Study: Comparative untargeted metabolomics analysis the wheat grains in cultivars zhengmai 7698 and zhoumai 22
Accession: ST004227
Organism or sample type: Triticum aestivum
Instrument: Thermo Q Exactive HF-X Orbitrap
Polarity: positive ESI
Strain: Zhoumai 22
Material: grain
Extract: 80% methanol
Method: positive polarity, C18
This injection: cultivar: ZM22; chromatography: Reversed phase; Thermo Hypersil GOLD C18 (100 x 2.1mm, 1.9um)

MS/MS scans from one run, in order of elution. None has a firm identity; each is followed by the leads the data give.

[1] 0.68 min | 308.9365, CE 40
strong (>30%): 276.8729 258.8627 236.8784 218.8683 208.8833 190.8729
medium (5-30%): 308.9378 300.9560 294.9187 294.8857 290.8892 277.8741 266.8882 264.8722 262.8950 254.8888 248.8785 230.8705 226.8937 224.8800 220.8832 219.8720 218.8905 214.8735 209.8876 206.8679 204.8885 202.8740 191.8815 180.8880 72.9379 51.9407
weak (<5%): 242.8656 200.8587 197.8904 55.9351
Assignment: Likely inorganic or metal-containing ion. Estimated probability 0.80. The spectrum may be mixed.

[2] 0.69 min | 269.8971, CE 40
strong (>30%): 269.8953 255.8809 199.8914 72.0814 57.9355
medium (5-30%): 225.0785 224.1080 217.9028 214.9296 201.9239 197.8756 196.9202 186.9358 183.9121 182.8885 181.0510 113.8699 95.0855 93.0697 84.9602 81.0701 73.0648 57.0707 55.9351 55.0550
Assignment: Likely inorganic or metal-containing ion. Estimated probability 0.80. The spectrum may be mixed.

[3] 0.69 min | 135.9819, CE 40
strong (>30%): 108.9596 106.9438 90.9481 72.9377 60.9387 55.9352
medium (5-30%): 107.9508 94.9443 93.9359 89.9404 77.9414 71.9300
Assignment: Likely inorganic or metal-containing ion. Estimated probability 0.80. The spectrum may be mixed.

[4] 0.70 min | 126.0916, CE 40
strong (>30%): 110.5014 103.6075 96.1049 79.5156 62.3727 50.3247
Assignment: Composition C7H12NO+; not identified further. This scan alone may not settle the call. Much of the strong signal is not assigned to this ion. The spectrum may be mixed.

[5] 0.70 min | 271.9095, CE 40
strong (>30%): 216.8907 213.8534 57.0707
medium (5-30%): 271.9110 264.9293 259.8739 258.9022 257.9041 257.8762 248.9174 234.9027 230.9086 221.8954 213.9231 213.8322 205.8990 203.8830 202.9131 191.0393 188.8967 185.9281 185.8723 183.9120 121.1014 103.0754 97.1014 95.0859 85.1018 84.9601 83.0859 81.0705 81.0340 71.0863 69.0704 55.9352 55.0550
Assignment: Likely inorganic or metal-containing ion. Estimated probability 0.80. The spectrum may be mixed.

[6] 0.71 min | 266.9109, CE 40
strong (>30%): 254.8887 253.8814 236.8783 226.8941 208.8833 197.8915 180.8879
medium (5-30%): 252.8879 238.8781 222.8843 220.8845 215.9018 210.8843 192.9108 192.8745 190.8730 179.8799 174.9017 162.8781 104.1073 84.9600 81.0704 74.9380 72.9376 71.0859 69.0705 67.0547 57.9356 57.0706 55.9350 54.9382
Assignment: Likely inorganic or metal-containing ion. Estimated probability 0.80. The spectrum may be mixed.

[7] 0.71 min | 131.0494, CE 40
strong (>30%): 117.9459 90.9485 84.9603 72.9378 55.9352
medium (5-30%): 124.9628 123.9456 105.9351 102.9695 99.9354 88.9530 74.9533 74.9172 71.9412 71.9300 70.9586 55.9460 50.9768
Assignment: Likely inorganic or metal-containing ion. Estimated probability 0.80. The spectrum may be mixed.

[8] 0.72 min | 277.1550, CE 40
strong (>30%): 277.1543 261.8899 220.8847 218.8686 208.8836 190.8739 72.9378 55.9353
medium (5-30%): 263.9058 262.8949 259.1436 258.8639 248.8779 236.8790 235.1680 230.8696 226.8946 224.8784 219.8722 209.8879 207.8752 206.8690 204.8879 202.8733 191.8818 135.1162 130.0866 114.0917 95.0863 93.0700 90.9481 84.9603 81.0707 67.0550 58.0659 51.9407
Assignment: Low-mass fragments fit 130.0866 C6H12NO2+, 114.0917 C6H12NO+, 95.0863 C7H11+, 93.0700 C7H9+, 81.0707 C6H9+, 67.0550 C5H7+, 58.0659 C3H8N+. The spectrum may be mixed.

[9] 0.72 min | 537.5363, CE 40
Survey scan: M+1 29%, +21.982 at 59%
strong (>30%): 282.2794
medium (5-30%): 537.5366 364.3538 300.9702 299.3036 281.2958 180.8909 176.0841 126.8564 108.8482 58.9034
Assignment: [M+H]+ of C34H68N2O2; a weak lead is N-[2-(hexadecanoylamino)ethyl]hexadecanamide, CCCCCCCCCCCCCCCC(=O)NCCNC(=O)CCCCCCCCCCCCCCC or something close to it. This scan alone may not settle the call. Estimated probability 0.50.
Structure candidates for C34H68N2O2 [M+H]+, most likely first: N-[2-(hexadecanoylamino)ethyl]hexadecanamide, CCCCCCCCCCCCCCCC(=O)NCCNC(=O)CCCCCCCCCCCCCCC: 0.50; 2-hexyl-N-[2-(2-hexyldecanoylamino)ethyl]decanamide, CCCCCCCCC(CCCCCC)C(=O)NCCNC(=O)C(CCCCCC)CCCCCCCC: 0.12; not listed: 0.38
Peaks: 281.2958 C18H37N2+; 282.2794 C18H36NO+; 537.5366 C34H69N2O2+ (precursor)

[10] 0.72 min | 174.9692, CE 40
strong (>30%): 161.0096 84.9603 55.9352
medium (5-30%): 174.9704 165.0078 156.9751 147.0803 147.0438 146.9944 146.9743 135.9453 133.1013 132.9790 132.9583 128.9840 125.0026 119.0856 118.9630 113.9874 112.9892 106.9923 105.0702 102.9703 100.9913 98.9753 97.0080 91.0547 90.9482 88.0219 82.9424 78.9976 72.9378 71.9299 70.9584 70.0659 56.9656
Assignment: No confident match or formula. The spectrum may be mixed.

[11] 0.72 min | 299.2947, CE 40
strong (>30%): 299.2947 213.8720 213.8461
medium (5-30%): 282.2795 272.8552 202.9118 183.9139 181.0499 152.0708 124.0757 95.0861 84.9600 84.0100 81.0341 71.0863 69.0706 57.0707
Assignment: Ion formula probably C19H39O2+. This scan alone may not settle the call. The spectrum may be mixed.

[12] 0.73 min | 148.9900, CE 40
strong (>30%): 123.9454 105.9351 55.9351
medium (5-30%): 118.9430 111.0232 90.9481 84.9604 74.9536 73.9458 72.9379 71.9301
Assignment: Likely inorganic or metal-containing ion. Estimated probability 0.80. The spectrum may be mixed.

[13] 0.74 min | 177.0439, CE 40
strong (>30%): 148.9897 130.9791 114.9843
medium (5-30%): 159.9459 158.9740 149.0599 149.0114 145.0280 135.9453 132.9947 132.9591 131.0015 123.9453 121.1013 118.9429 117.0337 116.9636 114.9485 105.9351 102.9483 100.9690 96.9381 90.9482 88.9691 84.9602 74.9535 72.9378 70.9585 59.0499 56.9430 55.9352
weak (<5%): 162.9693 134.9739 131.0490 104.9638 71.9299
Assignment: Low-mass fragments fit 59.0499 C3H7O+. The spectrum may be mixed.

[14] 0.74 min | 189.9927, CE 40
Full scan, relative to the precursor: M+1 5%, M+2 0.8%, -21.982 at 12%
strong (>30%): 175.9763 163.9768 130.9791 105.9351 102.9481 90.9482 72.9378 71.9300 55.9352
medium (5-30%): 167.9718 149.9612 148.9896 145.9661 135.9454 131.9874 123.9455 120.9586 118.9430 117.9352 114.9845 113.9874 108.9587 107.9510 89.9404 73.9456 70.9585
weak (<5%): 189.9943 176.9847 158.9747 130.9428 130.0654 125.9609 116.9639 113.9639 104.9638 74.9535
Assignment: Likely inorganic or metal-containing ion. Estimated probability 0.80.

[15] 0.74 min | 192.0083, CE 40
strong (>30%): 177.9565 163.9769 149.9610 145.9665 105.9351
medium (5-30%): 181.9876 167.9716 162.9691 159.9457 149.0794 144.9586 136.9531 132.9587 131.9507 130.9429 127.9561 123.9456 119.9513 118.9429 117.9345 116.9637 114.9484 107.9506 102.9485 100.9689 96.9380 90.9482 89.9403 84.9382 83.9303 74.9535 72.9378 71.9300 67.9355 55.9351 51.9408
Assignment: Likely inorganic or metal-containing ion. Estimated probability 0.80. The spectrum may be mixed.

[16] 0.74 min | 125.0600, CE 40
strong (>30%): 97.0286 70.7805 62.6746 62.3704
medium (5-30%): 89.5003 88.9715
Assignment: Composition C7H9O2+; not identified further. This scan alone may not settle the call. Much of the strong signal is not assigned to this ion. The spectrum may be mixed.
